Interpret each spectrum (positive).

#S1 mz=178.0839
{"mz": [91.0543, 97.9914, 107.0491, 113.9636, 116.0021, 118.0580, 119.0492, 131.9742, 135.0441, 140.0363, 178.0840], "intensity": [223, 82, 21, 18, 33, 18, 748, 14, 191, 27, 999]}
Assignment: C8H13NNaO2+; most likely C8H13NO2 as [M+Na]+. No structure assigned. RT = 1.1 min.
Candidates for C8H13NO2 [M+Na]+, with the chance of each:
Arecoline, COC(=O)C1=CCCN(C)C1 (0.16)
2-amino-3-(2-methylidenecyclopropyl)butanoic acid, C=C1CC1C(C)C(N)C(=O)O (0.03)
not listed (0.81)
Annotated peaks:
91.0543: C7H7+ loss of CH6NNaO2
119.0492: C8H7O+ loss of H6NNaO
178.0840: C8H13NNaO2+ precursor

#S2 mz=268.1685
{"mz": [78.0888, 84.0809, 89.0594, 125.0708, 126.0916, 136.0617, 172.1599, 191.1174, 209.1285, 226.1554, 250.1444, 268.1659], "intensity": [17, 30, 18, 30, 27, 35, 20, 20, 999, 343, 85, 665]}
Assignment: Tentative composition C13H22N3O3+. RT = 1.1 min.
Annotated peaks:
209.1285: C11H17N2O2+ loss of C2H5NO
226.1554: C11H20N3O2+ loss of C2H2O
268.1659: C13H22N3O3+ precursor

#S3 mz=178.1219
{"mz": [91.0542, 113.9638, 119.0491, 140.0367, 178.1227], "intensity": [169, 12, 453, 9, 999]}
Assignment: Tentative composition C11H16NO+. RT = 1.2 min.
Annotated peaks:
91.0542: C7H7+ loss of C4H9NO
119.0491: C8H7O+ loss of C3H9N
178.1227: C11H16NO+ precursor

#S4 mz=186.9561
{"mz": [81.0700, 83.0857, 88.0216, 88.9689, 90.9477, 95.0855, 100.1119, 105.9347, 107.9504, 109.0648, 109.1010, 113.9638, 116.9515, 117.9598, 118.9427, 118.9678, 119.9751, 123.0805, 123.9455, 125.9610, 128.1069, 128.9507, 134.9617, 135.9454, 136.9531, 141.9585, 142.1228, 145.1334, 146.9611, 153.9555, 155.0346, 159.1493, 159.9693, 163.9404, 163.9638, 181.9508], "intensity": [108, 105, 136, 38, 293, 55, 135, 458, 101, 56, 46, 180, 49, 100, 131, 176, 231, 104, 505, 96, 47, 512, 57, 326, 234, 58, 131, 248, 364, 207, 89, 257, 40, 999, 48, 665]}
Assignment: Reads as inorganic or metal-containing ion. RT = 1.2 min

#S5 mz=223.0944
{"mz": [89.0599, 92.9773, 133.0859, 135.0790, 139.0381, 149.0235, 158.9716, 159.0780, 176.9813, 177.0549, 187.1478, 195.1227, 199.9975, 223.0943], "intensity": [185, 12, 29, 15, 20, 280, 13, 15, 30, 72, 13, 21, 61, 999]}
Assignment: Tentative composition C10H16NaO4+. This spectrum alone may not be enough to confirm it. RT = 1.2 min

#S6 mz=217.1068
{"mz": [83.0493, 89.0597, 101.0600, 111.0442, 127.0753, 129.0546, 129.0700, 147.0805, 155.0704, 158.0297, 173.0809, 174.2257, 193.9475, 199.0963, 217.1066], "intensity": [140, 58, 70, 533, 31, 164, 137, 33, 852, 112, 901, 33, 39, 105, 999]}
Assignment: Tentatively Lactone G (AA-DEG), O=C1CCCCC(=O)OCCOCCO1 or a related isomer (C10H16O5, [M+H]+). RT = 1.2 min.
Candidates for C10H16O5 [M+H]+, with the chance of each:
Lactone G (AA-DEG), O=C1CCCCC(=O)OCCOCCO1 (0.38)
not listed (0.62)
Annotated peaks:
83.0493: C5H7O+
89.0597: C4H9O2+
101.0600: C5H9O2+
111.0442: C6H7O2+
129.0546: C6H9O3+ loss of C4H8O2
155.0704: C8H11O3+ loss of C2H6O2
173.0809: C8H13O4+ loss of C2H4O
199.0963: C10H15O4+ loss of H2O
217.1066: C10H17O5+ precursor

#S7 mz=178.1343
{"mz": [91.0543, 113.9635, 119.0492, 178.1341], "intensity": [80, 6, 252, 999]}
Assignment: Tentative composition C10H16N3+. RT = 1.3 min

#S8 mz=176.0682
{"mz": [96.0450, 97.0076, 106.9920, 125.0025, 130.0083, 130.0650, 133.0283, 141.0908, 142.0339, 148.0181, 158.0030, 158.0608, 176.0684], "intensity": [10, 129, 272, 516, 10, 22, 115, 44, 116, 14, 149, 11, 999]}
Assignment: Ion formula C8H11NNaO2+; adduct and structure open. This ion alone may not settle the call. Some main peaks are unassigned, so the spectrum may be mixed. RT = 1.3 min

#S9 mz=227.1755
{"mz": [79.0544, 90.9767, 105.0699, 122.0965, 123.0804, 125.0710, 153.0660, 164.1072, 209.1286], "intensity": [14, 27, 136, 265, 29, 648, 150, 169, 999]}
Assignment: Tentative composition C12H23N2O2+. RT = 1.4 min.
Annotated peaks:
105.0699: C8H9+
122.0965: C8H12N+
125.0710: C6H9N2O+
164.1072: C10H14NO+ loss of C2H9NO

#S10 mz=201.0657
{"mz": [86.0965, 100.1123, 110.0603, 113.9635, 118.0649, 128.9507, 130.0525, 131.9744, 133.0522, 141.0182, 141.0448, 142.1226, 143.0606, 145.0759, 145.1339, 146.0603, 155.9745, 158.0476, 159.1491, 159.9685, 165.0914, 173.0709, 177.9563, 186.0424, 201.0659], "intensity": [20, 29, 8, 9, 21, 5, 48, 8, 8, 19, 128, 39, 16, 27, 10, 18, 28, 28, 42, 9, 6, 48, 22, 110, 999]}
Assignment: C11H9N2O2+; most likely C11H8N2O2 as [M+H]+. No structure assigned. RT = 1.4 min.
Candidates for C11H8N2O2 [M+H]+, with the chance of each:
2-[(4-hydroxy-3-methoxyphenyl)methylidene]propanedinitrile, COc1cc(C=C(C#N)C#N)ccc1O (0.13)
not listed (0.87)
Annotated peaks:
118.0649: C8H8N+ loss of C3HNO2
130.0525: C8H6N2+•
141.0448: C9H5N2+ loss of C2H4O2
143.0606: C9H7N2+ loss of C2H2O2
145.0759: C9H9N2+ loss of C2O2
146.0603: C9H8NO+ loss of C2HNO
158.0476: C9H6N2O+•
173.0709: C10H9N2O+ loss of CO
186.0424: C10H6N2O2+•
201.0659: C11H9N2O2+ precursor

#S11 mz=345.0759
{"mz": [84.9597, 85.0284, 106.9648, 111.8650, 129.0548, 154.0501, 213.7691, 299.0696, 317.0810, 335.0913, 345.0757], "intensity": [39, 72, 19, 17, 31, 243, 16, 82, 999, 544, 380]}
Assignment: Tentative composition C21H13O5+. RT = 1.4 min.
Annotated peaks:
299.0696: C20H11O3+ loss of CH2O2
317.0810: C20H13O4+ loss of CO
345.0757: C21H13O5+ precursor

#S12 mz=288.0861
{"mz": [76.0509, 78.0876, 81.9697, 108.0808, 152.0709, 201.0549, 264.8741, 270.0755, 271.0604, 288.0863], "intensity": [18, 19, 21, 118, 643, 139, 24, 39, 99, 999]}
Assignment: Tentative composition C15H14NO5+. RT = 1.4 min.
Annotated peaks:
108.0808: C7H10N+
152.0709: C8H10NO2+
201.0549: C12H9O3+ loss of C3H5NO2
270.0755: C15H12NO4+ loss of H2O
271.0604: C15H11O5+ loss of NH3
288.0863: C15H14NO5+ precursor

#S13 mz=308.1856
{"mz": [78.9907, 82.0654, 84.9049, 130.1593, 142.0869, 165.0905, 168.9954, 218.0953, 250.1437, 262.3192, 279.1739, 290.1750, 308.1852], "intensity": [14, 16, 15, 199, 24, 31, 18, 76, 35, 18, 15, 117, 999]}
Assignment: Tentative composition C17H26NO4+. RT = 1.5 min.
Annotated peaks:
82.0654: C5H8N+
130.1593: C8H20N+
142.0869: C7H12NO2+
165.0905: C10H13O2+
250.1437: C14H20NO3+ loss of C3H6O
290.1750: C17H24NO3+ loss of H2O
308.1852: C17H26NO4+ precursor

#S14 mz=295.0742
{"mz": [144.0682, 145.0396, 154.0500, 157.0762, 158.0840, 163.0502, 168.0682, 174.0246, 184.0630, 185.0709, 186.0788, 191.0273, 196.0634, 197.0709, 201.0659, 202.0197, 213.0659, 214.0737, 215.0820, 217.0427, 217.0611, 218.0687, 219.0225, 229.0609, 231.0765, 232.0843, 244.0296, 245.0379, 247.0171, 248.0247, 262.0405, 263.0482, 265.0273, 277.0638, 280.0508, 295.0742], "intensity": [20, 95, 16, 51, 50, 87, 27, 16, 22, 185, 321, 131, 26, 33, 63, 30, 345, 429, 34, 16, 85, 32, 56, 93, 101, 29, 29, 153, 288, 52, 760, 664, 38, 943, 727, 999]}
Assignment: Mass differences fit H2O to 277.0638, CH4O to 263.0482. Candidate ion formulas, none certain: C13H15N2O4S+ (100% of fragment height). Top candidate: [M+H]+ of C13H14N2O4S. Under C13H15N2O4S+: main product ions: 277.0638 C13H13N2O3S+, 265.0273 C11H9N2O4S+, 263.0482 C12H11N2O3S+, 247.0171 C11H7N2O3S+, 245.0379 C12H9N2O2S+, 231.0765 C12H11N2O3+, 229.0609 C12H9N2O3+, 219.0225 C10H7N2O2S+, 217.0611 C11H9N2O3+, 213.0659 C12H9N2O2+, 201.0659 C11H9N2O2+, 191.0273 C9H7N2OS+, 185.0709 C11H9N2O+, 163.0502 C8H7N2O2+, 157.0762 C10H9N2+, 145.0396 C8H5N2O+. RT = 1.5 min

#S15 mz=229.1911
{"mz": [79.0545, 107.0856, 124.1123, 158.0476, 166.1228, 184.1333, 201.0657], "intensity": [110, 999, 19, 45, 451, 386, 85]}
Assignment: Mass differences fit C2H7N to 184.1333. Candidate ion formulas, none certain: C12H25N2O2+ (85% of fragment height). Top candidate: [M+H]+ of C12H24N2O2. Under C12H25N2O2+: assigned ions: 184.1333 C10H18NO2+, 166.1228 C10H16NO+, 107.0856 C8H11+, 79.0545 C6H7+. RT = 1.5 min

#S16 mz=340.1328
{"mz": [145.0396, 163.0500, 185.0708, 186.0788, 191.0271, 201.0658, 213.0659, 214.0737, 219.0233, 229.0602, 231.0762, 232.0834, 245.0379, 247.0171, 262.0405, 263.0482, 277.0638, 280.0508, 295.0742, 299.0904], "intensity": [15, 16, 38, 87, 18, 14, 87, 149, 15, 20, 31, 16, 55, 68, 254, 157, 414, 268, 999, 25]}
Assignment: Tentative composition C15H22N3O4S+. RT = 1.6 min.
Annotated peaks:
213.0659: C12H9N2O2+
214.0737: C12H10N2O2+•
245.0379: C12H9N2O2S+ loss of C3H13NO2
262.0405: C12H10N2O3S+•
263.0482: C12H11N2O3S+ loss of C3H11NO
277.0638: C13H13N2O3S+ loss of C2H9NO
280.0508: C12H12N2O4S+•
295.0742: C13H15N2O4S+ loss of C2H7N

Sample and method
Species: Amycolatopsis
MS platform: Q-Exactive
Study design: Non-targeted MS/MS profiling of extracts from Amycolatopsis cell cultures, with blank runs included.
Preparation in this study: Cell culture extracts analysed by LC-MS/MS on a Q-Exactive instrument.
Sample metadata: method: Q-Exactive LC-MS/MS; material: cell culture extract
Data set: Amycolatopsis Extracts
